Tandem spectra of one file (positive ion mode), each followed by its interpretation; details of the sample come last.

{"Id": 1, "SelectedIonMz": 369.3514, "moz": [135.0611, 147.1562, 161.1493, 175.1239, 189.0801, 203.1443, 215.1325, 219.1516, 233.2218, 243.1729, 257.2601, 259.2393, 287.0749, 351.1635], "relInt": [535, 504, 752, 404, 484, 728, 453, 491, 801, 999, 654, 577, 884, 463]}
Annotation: The ion is C27H45+. A better scan would help confirm this. Some main peaks are unassigned, so the spectrum may be mixed. RT 1.2 min.

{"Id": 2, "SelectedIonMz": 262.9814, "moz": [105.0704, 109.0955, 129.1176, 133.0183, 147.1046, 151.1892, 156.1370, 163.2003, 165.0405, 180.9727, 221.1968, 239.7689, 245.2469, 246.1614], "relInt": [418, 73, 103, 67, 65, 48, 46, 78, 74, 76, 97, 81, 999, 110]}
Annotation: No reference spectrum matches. No formula scored well. RT 1.5 min.

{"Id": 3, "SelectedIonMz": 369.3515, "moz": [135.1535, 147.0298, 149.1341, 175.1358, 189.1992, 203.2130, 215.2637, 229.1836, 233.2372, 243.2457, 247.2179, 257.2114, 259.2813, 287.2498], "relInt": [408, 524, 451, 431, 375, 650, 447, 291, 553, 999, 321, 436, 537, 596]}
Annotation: The ion is C27H45+. A better scan would help confirm this. Some main peaks are unassigned, so the spectrum may be mixed. RT 1.6 min.

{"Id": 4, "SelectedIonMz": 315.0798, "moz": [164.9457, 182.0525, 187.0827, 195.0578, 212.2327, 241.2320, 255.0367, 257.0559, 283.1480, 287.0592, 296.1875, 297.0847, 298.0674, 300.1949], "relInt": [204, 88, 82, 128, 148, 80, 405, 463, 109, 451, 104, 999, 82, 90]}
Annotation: The ion is C10H16N2NaO8+. This ion alone may not settle the call. RT 2.3 min.

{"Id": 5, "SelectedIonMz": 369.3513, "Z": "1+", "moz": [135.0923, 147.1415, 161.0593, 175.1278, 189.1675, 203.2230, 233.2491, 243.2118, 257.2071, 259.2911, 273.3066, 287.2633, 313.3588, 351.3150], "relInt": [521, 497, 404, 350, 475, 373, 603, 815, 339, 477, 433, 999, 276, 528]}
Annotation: The ion is C27H45+. A better scan would help confirm this. Some main peaks are unassigned, so the spectrum may be mixed. RT 3.4 min.

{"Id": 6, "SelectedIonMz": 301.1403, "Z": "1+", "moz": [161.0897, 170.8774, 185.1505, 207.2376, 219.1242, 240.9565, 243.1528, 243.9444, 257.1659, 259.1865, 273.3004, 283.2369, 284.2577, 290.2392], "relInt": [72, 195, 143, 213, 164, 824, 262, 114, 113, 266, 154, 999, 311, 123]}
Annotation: Best ion formula, uncertain: C16H22NaO4+. This ion alone may not settle the call. Some main peaks are unassigned, so the spectrum may be mixed. RT 3.4 min.

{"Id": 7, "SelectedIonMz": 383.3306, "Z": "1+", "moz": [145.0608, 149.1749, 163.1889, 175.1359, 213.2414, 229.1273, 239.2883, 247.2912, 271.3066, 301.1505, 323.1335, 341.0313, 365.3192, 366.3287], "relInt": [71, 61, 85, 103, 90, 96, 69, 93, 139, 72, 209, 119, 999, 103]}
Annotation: Best ion formula, uncertain: C27H43O+. RT 3.5 min.

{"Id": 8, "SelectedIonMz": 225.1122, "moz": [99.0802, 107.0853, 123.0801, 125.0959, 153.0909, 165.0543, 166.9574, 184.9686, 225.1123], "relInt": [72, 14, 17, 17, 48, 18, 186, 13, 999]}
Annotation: The ion is C12H17O4+. A better scan would help confirm this. RT 3.7 min.

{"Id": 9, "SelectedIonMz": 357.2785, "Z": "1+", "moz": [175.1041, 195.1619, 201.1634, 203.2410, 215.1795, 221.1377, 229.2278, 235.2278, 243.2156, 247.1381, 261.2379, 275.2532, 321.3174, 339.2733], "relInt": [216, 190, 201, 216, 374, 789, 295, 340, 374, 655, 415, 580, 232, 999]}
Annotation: Fragments: 215.1795 C16H23+, 201.1634 C15H21+. Best ion formula, uncertain: C24H37O2+. Some main peaks are unassigned, so the spectrum may be mixed. RT 3.9 min.

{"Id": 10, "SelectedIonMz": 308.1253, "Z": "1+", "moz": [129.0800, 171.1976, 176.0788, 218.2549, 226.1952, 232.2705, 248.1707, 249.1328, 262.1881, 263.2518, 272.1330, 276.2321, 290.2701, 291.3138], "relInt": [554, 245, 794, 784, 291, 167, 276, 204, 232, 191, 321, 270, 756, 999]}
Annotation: Best ion formula, uncertain: C17H19NNaO3+. This ion alone may not settle the call. Some main peaks are unassigned, so the spectrum may be mixed. RT 4.0 min.

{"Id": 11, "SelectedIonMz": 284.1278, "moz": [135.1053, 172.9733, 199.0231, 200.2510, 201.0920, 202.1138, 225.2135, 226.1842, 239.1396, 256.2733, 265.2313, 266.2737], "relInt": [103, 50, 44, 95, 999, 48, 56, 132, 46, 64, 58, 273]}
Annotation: Best ion formula, uncertain: C17H18NO3+. RT 4.3 min.

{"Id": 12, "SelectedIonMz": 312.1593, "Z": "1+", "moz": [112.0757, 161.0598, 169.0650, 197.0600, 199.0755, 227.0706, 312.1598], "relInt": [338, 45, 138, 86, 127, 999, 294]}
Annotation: Fragment formulas: 227.0706 C14H11O3+, 199.0755 C13H11O2+, 169.0650 C12H9O+, 112.0757 C6H10NO+. [M+H]+ of C19H21NO3, probably Piperettine, O=C(C=CC=CC=Cc1ccc2c(c1)OCO2)N1CCCCC1. Likely class: Benzodioxoles. RT 4.4 min.
Structure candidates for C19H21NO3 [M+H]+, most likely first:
  Piperettine, O=C(C=CC=CC=Cc1ccc2c(c1)OCO2)N1CCCCC1: 0.71
  something else: 0.29

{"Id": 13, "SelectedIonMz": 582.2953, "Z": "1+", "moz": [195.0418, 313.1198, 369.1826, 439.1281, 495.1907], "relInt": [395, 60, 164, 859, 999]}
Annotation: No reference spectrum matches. Candidate ion formulas, none certain: C26H50NO9P2+ (score 0.14, explains 100%). RT 4.5 min.

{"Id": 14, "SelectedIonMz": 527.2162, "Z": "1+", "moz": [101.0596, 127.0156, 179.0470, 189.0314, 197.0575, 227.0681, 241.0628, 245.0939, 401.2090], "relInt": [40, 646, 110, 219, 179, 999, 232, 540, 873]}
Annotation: Fragment formulas: 401.2090 C20H34O6P+, 227.0681 C7H16O6P+. Likely formula C22H40O10P2 ([M+H]+, ion C22H41O10P2+). RT 4.5 min.
Structure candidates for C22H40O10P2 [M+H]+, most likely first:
  COP(=O)(OC)OCC(CO)(CO)COP(=O)(OC)Oc1ccc(C(C)(C)C)cc1C(C)(C)C (in silico): 0.14
  something else: 0.86

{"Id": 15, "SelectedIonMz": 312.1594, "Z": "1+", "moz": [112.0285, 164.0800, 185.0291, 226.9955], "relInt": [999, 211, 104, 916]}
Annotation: The ion is C19H22NO3+. A better scan would help confirm this. Some main peaks are unassigned, so the spectrum may be mixed. RT 4.8 min.

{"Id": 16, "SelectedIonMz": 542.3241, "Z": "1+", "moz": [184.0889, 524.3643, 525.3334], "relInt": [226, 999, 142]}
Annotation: Best ion formula, uncertain: C28H49NO7P+. A better scan would help confirm this. Some main peaks are unassigned, so the spectrum may be mixed. RT 6.1 min.

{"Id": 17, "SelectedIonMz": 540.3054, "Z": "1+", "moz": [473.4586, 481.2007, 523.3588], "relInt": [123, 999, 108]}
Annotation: The ion is C26H48NNaO7P+. A better scan would help confirm this. Some main peaks are unassigned, so the spectrum may be mixed. RT 6.2 min.

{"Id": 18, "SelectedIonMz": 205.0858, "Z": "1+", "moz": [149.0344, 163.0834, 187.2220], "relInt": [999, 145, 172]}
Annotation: The ion is C12H13O3+. A better scan would help confirm this. Some main peaks are unassigned, so the spectrum may be mixed. RT 6.3 min.

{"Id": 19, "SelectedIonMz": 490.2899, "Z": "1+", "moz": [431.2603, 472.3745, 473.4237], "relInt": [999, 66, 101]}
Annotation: The ion is C22H46NNaO7P+. A better scan would help confirm this. Some main peaks are unassigned, so the spectrum may be mixed. RT 6.4 min.

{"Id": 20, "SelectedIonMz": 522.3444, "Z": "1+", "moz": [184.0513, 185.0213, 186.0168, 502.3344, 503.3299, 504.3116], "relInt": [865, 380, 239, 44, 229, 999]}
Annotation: Best ion formula, uncertain: C26H51NO7P+. What was isolated is the M+2 isotope of that ion. RT 6.7 min.

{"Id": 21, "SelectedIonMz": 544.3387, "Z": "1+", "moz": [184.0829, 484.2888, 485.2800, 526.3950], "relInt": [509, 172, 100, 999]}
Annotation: The ion is C28H51NO7P+. A better scan would help confirm this. Some main peaks are unassigned, so the spectrum may be mixed. RT 6.7 min.

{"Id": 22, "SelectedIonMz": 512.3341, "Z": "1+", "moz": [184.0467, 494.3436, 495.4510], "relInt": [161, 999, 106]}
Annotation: The ion is C24H51NO8P+. A better scan would help confirm this. Some main peaks are unassigned, so the spectrum may be mixed. RT 6.8 min.

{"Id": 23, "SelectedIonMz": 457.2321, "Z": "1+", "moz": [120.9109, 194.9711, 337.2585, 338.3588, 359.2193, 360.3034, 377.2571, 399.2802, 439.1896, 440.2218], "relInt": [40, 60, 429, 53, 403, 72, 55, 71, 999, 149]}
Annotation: The ion is C21H39NaO7P+. A better scan would help confirm this. Some main peaks are unassigned, so the spectrum may be mixed. RT 7.2 min.

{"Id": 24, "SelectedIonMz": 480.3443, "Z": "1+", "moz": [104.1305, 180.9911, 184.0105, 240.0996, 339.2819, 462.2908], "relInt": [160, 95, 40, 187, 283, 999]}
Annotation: Best ion formula, uncertain: C24H51NO6P+. A better scan would help confirm this. Some main peaks are unassigned, so the spectrum may be mixed. RT 8.2 min.

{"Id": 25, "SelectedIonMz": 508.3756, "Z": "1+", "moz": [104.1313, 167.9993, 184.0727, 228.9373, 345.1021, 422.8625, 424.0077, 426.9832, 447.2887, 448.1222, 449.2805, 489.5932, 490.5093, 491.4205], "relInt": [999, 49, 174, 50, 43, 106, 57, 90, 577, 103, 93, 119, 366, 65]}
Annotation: Best ion formula, uncertain: C26H55NO6P+. Some main peaks are unassigned, so the spectrum may be mixed. RT 8.7 min.

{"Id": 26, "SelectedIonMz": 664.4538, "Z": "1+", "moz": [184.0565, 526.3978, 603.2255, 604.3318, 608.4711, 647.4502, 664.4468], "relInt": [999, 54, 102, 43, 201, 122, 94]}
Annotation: Best ion formula, uncertain: C34H67NO9P+. A better scan would help confirm this. RT 9.5 min.

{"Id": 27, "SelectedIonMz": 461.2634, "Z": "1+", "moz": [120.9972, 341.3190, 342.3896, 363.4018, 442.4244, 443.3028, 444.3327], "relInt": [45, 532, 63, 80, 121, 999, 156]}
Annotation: The ion is C21H43NaO7P+. A better scan would help confirm this. Some main peaks are unassigned, so the spectrum may be mixed. RT 9.5 min.

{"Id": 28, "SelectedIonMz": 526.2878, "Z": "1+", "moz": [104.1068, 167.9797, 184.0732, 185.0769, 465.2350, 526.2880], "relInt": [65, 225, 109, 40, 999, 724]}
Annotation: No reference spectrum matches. Candidate ion formulas, none certain: C27H41N3NaO6+ (score 0.15, explains 87%). Small ions: 104.1068 C5H14NO+. RT 9.6 min.

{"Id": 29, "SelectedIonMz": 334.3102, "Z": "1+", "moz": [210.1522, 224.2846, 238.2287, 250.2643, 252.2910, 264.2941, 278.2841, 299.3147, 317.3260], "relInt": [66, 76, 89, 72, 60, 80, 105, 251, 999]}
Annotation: The ion is C22H40NO+. A better scan would help confirm this. Some main peaks are unassigned, so the spectrum may be mixed. RT 10.7 min.

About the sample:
Source: Homo sapiens
Mass spectrometer: LTQ Velos ETD
Material: blood plasma
Clinical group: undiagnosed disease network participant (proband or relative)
Method: LC-MS/MS lipidomics positive mode
Project: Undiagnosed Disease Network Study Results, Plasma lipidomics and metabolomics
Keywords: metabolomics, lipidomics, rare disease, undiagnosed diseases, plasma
